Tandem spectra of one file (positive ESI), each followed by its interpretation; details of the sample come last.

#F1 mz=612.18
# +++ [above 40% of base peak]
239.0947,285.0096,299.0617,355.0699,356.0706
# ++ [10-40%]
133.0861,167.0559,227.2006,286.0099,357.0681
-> Reads as siloxane background ion. tR 698 s.

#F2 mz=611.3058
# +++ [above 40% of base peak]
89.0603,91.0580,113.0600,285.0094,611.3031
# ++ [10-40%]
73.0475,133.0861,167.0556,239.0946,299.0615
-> Fragments with one fitting formula: 113.0600 C6H9O2+, 89.0603 C4H9O2+. Formula: undetermined. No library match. tR 699 s.

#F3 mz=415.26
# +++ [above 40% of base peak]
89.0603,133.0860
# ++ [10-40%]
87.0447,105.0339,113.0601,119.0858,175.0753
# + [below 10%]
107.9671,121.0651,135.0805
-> Fragments with one fitting formula: 121.0651 C8H9O+, 119.0858 C9H11+, 113.0601 C6H9O2+, 89.0603 C4H9O2+, 87.0447 C4H7O2+. Formula: undetermined. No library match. tR 700 s.

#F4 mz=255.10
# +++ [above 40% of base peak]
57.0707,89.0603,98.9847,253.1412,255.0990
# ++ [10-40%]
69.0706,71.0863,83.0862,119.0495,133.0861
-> Fragments with one fitting formula: 89.0603 C4H9O2+, 83.0862 C6H11+, 71.0863 C5H11+, 69.0706 C5H9+. Formula: undetermined. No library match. tR 700 s.

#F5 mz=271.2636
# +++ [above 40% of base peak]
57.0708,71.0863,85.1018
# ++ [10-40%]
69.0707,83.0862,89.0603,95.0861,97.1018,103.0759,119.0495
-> Fragments with one fitting formula: 103.0759 C5H11O2+, 97.1018 C7H13+, 89.0603 C4H9O2+, 85.1018 C6H13+, 83.0862 C6H11+, 71.0863 C5H11+, 69.0707 C5H9+. Formula: undetermined. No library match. tR 702 s.

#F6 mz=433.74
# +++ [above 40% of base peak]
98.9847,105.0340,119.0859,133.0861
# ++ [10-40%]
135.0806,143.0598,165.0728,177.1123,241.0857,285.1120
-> Fragments with one fitting formula: 119.0859 C9H11+. Formula: undetermined. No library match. tR 703 s.

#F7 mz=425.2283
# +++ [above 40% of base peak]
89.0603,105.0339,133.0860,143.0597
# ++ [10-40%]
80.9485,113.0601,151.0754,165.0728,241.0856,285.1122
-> Fragments with one fitting formula: 113.0601 C6H9O2+, 89.0603 C4H9O2+. Formula: undetermined. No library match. tR 703 s.

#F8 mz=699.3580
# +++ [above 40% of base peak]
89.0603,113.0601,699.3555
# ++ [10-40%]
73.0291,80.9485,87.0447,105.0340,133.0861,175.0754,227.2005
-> Fragments with one fitting formula: 113.0601 C6H9O2+, 89.0603 C4H9O2+, 87.0447 C4H7O2+, 73.0291 C3H5O2+. Formula: undetermined. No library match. tR 704 s.

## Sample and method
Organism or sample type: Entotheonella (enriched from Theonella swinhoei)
Mass spectrometer: Q Exactive
Preparation in this study: Whole sponge extracts and extracts of Entotheonella-enriched cell fractions from differential centrifugation; UPLC-MS/MS or nanoLC-MS/MS on a Q Exactive.
Title: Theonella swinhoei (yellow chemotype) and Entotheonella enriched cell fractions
